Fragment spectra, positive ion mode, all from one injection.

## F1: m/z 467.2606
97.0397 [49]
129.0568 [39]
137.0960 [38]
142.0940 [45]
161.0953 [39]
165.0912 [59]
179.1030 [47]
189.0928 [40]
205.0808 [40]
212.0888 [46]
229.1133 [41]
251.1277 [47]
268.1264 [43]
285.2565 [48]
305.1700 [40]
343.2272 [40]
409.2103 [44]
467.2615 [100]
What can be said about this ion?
Ion formula probably C20H39N2O10+. This ion alone may not settle the call. Observed at 4.1 min.

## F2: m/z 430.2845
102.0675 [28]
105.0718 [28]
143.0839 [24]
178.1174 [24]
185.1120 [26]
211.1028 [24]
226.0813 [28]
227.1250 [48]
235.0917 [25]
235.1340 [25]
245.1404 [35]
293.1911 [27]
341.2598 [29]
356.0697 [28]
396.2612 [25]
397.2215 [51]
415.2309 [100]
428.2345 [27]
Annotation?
Unassigned. Observed at 4.4 min.

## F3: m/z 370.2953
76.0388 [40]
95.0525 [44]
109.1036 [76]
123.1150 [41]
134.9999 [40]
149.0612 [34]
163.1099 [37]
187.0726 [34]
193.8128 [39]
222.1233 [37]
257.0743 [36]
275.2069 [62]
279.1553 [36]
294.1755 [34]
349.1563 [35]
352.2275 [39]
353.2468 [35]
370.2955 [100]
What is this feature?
Ion formula probably C21H40NO4+. The call may need more than this one scan. Much of the strong signal is not assigned to this ion. Observed at 4.3 min.

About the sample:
Organism: Homo sapiens
Acquired on: maXis
Time: week 9
Treatment: personal products resumed
Material: skin swab, Face
Method: C18 positive ESI, maXis Q-TOF
Clinical group: healthy
Study: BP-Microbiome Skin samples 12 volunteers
